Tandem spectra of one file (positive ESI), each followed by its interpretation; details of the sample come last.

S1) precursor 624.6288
[624.629  100 "precursor" / 311.294  22 "C20H39O2+" / 340.356  19 "C22H46NO+" / 85.064  3 "C5H9O+" / 109.102  3 / 341.364  3 / 87.044  3 "C4H7O2+" / 239.237  3 "C16H31O+" / 251.168  2 / 102.053  2 / 312.297  2 / 212.096  1 / 345.203  1 / 55.055  1 "C4H7+"]
Result: Tentatively 2-[2-hydroxyethyl(octadecyl)amino]ethyl octadecanoate, CCCCCCCCCCCCCCCCCCN(CCO)CCOC(=O)CCCCCCCCCCCCCCCCC or a related isomer (C40H81NO3, [M+H]+). A better scan would help confirm this. Estimated probability 0.65. Eluted at 757 s.
Possible structures for C40H81NO3 [M+H]+ (probability): 2-[2-hydroxyethyl(octadecyl)amino]ethyl octadecanoate, CCCCCCCCCCCCCCCCCCN(CCO)CCOC(=O)CCCCCCCCCCCCCCCCC: 65% | none of these: 35%

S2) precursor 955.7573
[657.505  100 / 658.511  47 / 321.239  41 "C18H34NaO3+" / 955.756  29 "precursor" / 97.101  20 "C7H13+" / 83.086  19 "C6H11+" / 337.274  17 "C21H37O3+" / 95.085  12 "C7H11+" / 81.069  11 "C6H9+" / 659.512  11 / 137.131  10 / 109.101  7 "C8H13+" / 93.070  7 "C7H9+" / 322.243  6]
Result: C57H104NaO9+; most likely C57H104O9 as [M+Na]+. No structure assigned. Estimated probability 0.88. Eluted at 757 s.

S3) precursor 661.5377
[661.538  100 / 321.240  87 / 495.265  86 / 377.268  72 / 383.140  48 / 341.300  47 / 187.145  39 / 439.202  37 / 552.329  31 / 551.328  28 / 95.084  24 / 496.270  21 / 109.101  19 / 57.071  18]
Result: Best ion formula, uncertain: C39H74NaO6+. A better scan would help confirm this. Eluted at 756 s.

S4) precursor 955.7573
[657.505  100 / 658.509  61 / 955.757  47 "precursor" / 321.240  36 "C18H34NaO3+" / 69.070  28 "C5H9+" / 81.069  20 "C6H9+" / 95.085  13 "C7H11+" / 337.272  13 / 659.513  11 / 83.085  10 "C6H11+" / 57.070  9 "C4H9+" / 97.101  9 "C7H13+" / 55.054  9 "C4H7+" / 67.053  8 "C5H7+"]
Result: Best ion formula, uncertain: C57H104NaO9+. Eluted at 755 s.

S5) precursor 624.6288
[624.629  100 "precursor" / 340.357  19 "C22H46NO+" / 311.294  6 "C20H39O2+" / 312.298  5 / 133.103  3 / 258.190  2 / 592.483  2 / 354.338  1 "C22H44NO2+" / 358.362  1 / 591.491  1 / 341.365  1]
Result: Tentatively 2-[2-hydroxyethyl(octadecyl)amino]ethyl octadecanoate, CCCCCCCCCCCCCCCCCCN(CCO)CCOC(=O)CCCCCCCCCCCCCCCCC or a related isomer (C40H81NO3, [M+H]+). Estimated probability 0.67. Eluted at 756 s.
Possible structures for C40H81NO3 [M+H]+ (probability): 2-[2-hydroxyethyl(octadecyl)amino]ethyl octadecanoate, CCCCCCCCCCCCCCCCCCN(CCO)CCOC(=O)CCCCCCCCCCCCCCCCC: 67% | none of these: 33%

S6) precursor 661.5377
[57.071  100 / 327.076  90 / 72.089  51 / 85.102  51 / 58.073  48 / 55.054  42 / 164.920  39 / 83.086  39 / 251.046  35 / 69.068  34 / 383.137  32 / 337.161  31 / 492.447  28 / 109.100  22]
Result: Best ion formula, uncertain: C39H74NaO6+. A better scan would help confirm this. Eluted at 756 s.

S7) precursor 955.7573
[955.758  100 "precursor" / 657.507  11 / 321.241  4 / 658.509  4 / 337.275  2 "C21H37O3+" / 659.509  2 / 319.264  2 "C21H35O2+" / 81.070  1 "C6H9+" / 264.240  1 / 842.647  1 / 891.012  1 / 207.172  1 "C12H24NaO+" / 263.233  1 / 659.837  1]
Result: Best ion formula, uncertain: C57H104NaO9+. Eluted at 757 s.

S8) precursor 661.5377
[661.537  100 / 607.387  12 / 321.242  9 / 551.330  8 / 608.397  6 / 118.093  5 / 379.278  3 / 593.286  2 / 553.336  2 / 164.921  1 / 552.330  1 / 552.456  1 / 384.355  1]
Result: Best ion formula, uncertain: C39H74NaO6+. Eluted at 756 s.

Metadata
Species: Tunicata
Instrument: 6545 Q-TOF LC/MS
Preparation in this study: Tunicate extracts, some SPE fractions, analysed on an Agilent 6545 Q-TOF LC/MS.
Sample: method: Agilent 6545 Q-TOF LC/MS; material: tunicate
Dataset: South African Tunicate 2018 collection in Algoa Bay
